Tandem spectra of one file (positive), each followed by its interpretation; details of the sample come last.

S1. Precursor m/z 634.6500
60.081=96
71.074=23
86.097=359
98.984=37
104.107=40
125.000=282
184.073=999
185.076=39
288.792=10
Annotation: Not annotated. RT 493 s.

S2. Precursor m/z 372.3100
57.071=143 = C4H9+
64.955=109
70.066=106 = C4H8N+
79.911=100
81.110=90
82.901=101
83.086=132 = C6H11+
86.097=124 = C5H12N+
88.076=157 = C4H10NO+
106.087=169 = C4H12NO2+
116.071=134 = C5H10NO2+
184.072=145
245.985=109
283.262=999 = C18H35O2+
317.099=113
356.212=441
Annotation: Best ion formula, uncertain: C21H42NO4+. Estimated probability 0.61. RT 493 s.

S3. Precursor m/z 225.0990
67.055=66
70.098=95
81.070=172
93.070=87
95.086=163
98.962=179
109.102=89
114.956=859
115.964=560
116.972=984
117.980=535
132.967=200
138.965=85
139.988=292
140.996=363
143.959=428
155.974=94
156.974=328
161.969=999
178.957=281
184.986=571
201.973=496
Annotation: Likely inorganic or metal-containing ion. A better scan would help confirm this. Estimated probability 0.78. RT 494 s.

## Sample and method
Acquired on: Q Exactive
Study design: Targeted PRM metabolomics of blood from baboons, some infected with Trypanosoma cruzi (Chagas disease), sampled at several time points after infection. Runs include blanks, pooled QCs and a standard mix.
Run type: blank
Method: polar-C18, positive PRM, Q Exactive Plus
Data set: Massive UTEP BB Pos PRM 04192019
MassIVE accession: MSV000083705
